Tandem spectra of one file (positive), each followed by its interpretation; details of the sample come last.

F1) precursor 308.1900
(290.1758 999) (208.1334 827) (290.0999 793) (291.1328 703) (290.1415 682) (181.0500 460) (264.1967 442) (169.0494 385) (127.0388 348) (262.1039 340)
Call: No confident formula. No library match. RT 191 s.

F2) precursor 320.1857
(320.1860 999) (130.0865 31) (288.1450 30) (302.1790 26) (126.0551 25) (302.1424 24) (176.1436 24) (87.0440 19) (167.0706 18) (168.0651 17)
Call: Ion formula C18H26NO4+; adduct and structure open. This scan alone may not settle the call. RT 191 s.
Peaks: 87.0440 C4H7O2+ | 126.0551 C6H8NO2+ | 130.0865 C6H12NO2+ | 167.0706 C9H11O3+ | 168.0651 C8H10NO3+ | 176.1436 C12H18N+ | 320.1860 C18H26NO4+ precursor

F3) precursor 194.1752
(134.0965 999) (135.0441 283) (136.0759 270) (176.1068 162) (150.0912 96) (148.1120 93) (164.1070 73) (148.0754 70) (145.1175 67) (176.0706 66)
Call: No confident formula. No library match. RT 191 s.

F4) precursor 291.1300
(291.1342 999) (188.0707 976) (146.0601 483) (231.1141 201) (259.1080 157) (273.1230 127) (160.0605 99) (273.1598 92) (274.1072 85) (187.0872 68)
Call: Low-mass fragments fit 160.0605 C6H10NO4+. No confident formula. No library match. RT 191 s.

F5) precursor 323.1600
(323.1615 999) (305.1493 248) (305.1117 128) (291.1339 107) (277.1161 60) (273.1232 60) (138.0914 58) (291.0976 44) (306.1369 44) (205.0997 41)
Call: Best ion formula, uncertain: C16H23N2O5+. RT 192 s.
Peaks: 138.0914 C8H12NO+ | 273.1232 C15H17N2O3+ | 291.1339 C15H19N2O4+ | 305.1493 C16H21N2O4+ | 323.1615 C16H23N2O5+ precursor

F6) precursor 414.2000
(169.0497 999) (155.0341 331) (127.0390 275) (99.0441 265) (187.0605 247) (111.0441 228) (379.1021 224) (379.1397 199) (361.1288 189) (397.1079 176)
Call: Low-mass fragments fit 169.0497 C8H9O4+, 155.0341 C7H7O4+, 127.0390 C6H7O3+, 111.0441 C6H7O2+, 99.0441 C5H7O2+. No confident formula. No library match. RT 193 s.

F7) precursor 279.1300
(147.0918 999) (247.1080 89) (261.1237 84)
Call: Ranked ion formulas (unconfirmed): C9H19N4O6+ (score 0.36, explains 40%). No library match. RT 194 s.

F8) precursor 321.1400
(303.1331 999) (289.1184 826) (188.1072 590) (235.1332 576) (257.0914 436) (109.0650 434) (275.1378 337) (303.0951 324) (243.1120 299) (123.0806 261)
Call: Low-mass fragments fit 109.0650 C7H9O+. No confident formula. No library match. RT 195 s.

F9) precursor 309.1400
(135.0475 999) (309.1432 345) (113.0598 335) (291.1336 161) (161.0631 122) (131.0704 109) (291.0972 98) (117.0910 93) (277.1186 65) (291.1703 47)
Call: No confident formula. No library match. RT 195 s.

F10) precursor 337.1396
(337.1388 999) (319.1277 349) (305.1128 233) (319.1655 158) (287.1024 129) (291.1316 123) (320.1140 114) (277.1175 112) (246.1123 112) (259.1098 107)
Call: Ion formula C16H21N2O6+; adduct and structure open. RT 196 s.
Peaks: 246.1123 C14H16NO3+ | 277.1175 C14H17N2O4+ | 287.1024 C15H15N2O4+ | 305.1128 C15H17N2O5+ | 320.1140 C16H18NO6+ | 337.1388 C16H21N2O6+ precursor

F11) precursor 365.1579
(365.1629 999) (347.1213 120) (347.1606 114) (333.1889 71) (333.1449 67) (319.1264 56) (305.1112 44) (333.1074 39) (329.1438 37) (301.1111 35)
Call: No confident formula. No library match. RT 197 s.

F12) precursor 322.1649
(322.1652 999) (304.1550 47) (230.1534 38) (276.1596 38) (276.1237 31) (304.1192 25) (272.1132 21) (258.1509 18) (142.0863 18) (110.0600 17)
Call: Likely formula C17H23NO5 ([M+H]+, ion C17H24NO5+). RT 198 s.
Peaks: 110.0600 C6H8NO+ | 142.0863 C7H12NO2+ | 230.1534 C15H20NO+ | 276.1237 C15H18NO4+ | 276.1596 C16H22NO3+ | 304.1550 C17H22NO4+ | 322.1652 C17H24NO5+ precursor

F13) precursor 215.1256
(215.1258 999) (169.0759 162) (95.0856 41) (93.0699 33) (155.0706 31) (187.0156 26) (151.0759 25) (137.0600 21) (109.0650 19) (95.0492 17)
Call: Ion formula C9H20NaO4+; adduct and structure open. This ion alone may not settle the call. RT 198 s.

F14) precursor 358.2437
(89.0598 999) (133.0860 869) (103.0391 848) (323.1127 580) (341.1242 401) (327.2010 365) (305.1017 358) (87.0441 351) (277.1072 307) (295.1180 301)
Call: Best ion formula, uncertain: C15H36NO8+. RT 199 s.
Peaks: 87.0441 C4H7O2+ | 89.0598 C4H9O2+ | 103.0391 C4H7O3+ | 133.0860 C6H13O3+ | 327.2010 C14H31O8+

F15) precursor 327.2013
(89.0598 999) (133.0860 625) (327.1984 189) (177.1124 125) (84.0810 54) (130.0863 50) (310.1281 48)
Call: [M+H]+ of C14H30O8; a weak lead is heptaethylene glycol, OCCOCCOCCOCCOCCOCCOCCO or something close to it. RT 199 s.
Peaks: 89.0598 C4H9O2+ | 133.0860 C6H13O3+ | 177.1124 C8H17O4+ | 327.1984 C14H31O8+ precursor
Possible structures for C14H30O8 [M+H]+ (probability): heptaethylene glycol, OCCOCCOCCOCCOCCOCCOCCO: 14% | other: 86%

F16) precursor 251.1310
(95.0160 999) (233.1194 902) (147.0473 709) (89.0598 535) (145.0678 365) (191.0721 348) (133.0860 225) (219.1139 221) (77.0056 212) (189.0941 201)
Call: Neutral losses: H2O to 233.1194. Low-mass fragments fit 133.0860 C6H13O3+, 89.0598 C4H9O2+. Possible markers: 133.0860 (polyethylene glycol unit), 89.0598 (polyethylene glycol unit). No confident formula. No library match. RT 200 s.

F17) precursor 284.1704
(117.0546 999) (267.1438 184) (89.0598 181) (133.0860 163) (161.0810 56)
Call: Tentatively COC(=O)COCCOCCOCCOCCO (C11H22O7, [M+NH4]+). RT 201 s.
Peaks: 89.0598 C4H9O2+ | 117.0546 C5H9O3+ | 133.0860 C6H13O3+ | 267.1438 C11H23O7+
Possible structures for C11H22O7 [M+NH4]+ (probability): COC(=O)COCCOCCOCCOCCO: 69% | other: 31%

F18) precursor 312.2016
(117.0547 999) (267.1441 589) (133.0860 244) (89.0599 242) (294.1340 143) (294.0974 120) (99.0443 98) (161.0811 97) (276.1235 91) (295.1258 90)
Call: Likely formula C13H26O7 ([M+NH4]+, ion C13H30NO7+). RT 201 s.
Peaks: 89.0599 C4H9O2+ | 99.0443 C5H7O2+ | 117.0547 C5H9O3+ | 133.0860 C6H13O3+ | 161.0811 C7H13O4+ | 267.1441 C11H23O7+

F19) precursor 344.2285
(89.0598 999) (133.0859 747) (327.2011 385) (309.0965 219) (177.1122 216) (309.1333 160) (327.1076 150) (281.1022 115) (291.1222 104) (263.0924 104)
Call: [M+NH4]+ of C14H30O8; probably heptaethylene glycol, OCCOCCOCCOCCOCCOCCOCCO or a near isomer. RT 201 s.
Peaks: 89.0598 C4H9O2+ | 133.0859 C6H13O3+ | 177.1122 C8H17O4+ | 327.2011 C14H31O8+
Possible structures for C14H30O8 [M+NH4]+ (probability): heptaethylene glycol, OCCOCCOCCOCCOCCOCCOCCO: 14% | other: 86%

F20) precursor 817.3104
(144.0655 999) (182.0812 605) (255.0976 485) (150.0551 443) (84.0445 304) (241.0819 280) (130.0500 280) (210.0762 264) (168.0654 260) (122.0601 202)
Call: Low-mass fragments fit 168.0654 C8H10NO3+, 144.0655 C6H10NO3+, 130.0500 C5H8NO3+, 122.0601 C7H8NO+, 84.0445 C4H6NO+. Possible markers: 84.0445 (glutamate or glutamine fragment). No confident formula. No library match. RT 202 s.

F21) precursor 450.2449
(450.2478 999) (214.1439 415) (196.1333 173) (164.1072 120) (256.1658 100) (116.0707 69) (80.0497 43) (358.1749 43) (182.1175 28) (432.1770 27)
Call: Low-mass fragments fit 164.1072 C10H14NO+, 116.0707 C5H10NO2+, 80.0497 C5H6N+. Ranked ion formulas (unconfirmed): C19H36N3O9+ (score 0.22, explains 86%). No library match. RT 202 s.

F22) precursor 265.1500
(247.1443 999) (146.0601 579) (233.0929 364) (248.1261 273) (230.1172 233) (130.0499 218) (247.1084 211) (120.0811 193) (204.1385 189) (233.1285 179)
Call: Low-mass fragments fit 130.0499 C5H8NO3+, 120.0811 C8H10N+. Possible markers: 120.0811 (phenylalanine immonium). No confident formula. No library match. RT 203 s.

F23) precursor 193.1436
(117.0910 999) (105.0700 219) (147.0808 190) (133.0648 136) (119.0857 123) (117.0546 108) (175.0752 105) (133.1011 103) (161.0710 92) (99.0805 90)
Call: Likely formula C9H20O4 ([M+H]+, ion C9H21O4+). RT 203 s.
Peaks: 99.0805 C6H11O+ | 105.0700 C8H9+ | 117.0910 C6H13O2+

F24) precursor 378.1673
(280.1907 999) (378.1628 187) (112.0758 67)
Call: Neutral losses: H3PO4 to 280.1907. Low-mass fragments fit 112.0758 C6H10NO+. No confident formula. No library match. RT 205 s.

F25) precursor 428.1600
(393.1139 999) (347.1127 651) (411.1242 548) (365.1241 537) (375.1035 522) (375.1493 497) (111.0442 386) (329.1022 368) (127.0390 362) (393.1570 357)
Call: Reads as metal adduct ion. This scan alone may not settle the call. RT 206 s.

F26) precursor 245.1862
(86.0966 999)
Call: [M+H]+ of C12H24N2O3; a weak lead is H-Leu-Ile-OH, CCC(C)C(NC(=O)C(N)CC(C)C)C(=O)O or something close to it. RT 207 s.
Peaks: 86.0966 C5H12N+
Possible structures for C12H24N2O3 [M+H]+ (probability): Isoleucylisoleucine, CCC(C)C(N)C(=O)NC(C(=O)O)C(C)CC: 6% | Leucylleucine, CC(C)CC(N)C(=O)NC(CC(C)C)C(=O)O: 5% | H-Leu-Ile-OH, CCC(C)C(NC(=O)C(N)CC(C)C)C(=O)O: 5% | H-Ile-Leu-OH, CCC(C)C(N)C(=O)NC(CC(C)C)C(=O)O: 4% | other: 80%

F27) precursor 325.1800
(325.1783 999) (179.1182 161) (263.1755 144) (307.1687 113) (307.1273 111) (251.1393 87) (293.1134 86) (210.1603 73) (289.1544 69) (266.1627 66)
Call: Reads as calcium adduct ion (CaC15H29N2O3+). RT 207 s.

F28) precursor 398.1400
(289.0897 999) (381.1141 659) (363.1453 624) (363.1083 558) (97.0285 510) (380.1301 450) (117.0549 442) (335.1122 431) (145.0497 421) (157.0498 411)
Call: Neutral losses: NH3 to 381.1141, H2O to 380.1301. Low-mass fragments fit 157.0498 C7H9O4+, 145.0497 C6H9O4+, 117.0549 C5H9O3+, 97.0285 C5H5O2+. Ranked ion formulas (unconfirmed): C20H25NNaO4S+ (score 0.16, explains 73%). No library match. RT 208 s.

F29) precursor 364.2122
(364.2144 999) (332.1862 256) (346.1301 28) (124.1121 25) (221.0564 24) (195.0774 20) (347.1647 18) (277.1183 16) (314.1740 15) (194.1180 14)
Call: Neutral losses: CH4O to 332.1862. Ranked ion formulas (unconfirmed): C20H30NO5+ (score 0.85, explains 43%). Top candidate: [M+H]+ of C20H29NO5. If C20H30NO5+: main product ions: 332.1862 C19H26NO4+, 194.1180 C11H16NO2+, 124.1121 C8H14N+. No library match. RT 208 s.

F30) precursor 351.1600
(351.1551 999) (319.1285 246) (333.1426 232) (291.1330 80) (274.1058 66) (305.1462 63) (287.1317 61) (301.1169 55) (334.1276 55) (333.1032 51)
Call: Reads as calcium adduct ion (CaC16H27N2O4+). RT 209 s.

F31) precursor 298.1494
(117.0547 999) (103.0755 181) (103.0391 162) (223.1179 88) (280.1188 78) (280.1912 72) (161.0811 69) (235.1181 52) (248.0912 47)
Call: Tentatively COC(=O)COCCOCCOCCOCC(=O)O (C11H20O8, [M+NH4]+). RT 209 s.
Peaks: 103.0391 C4H7O3+ | 103.0755 C5H11O2+ | 117.0547 C5H9O3+ | 161.0811 C7H13O4+ | 223.1179 C9H19O6+ | 235.1181 C10H19O6+
Possible structures for C11H20O8 [M+NH4]+ (probability): COC(=O)COCCOCCOCCOCC(=O)O: 55% | other: 45%

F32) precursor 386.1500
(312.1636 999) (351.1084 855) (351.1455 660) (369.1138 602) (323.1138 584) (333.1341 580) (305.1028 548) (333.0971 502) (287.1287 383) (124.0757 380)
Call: Reads as calcium adduct ion (CaC16H28NO7+). RT 210 s.

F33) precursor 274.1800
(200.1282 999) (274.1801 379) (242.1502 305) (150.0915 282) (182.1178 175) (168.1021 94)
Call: Low-mass fragments fit 168.1021 C9H14NO2+, 150.0915 C9H12NO+. No confident formula. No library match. RT 211 s.

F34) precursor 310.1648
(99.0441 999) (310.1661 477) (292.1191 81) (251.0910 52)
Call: Likely formula C16H24NO5 ([M]+, ion C16H24NO5+). RT 212 s.
Peaks: 99.0441 C5H7O2+ | 251.0910 C13H15O5+ | 310.1661 C16H24NO5+ precursor

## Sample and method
Source given for the study: environmental samples
Instrument: Q Exactive
Study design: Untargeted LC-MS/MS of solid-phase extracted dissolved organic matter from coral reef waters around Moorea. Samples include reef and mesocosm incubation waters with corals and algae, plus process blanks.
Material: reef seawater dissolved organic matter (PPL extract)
Setting: coral reef, Moorea
Extract: solid-phase extraction (PPL)
Title: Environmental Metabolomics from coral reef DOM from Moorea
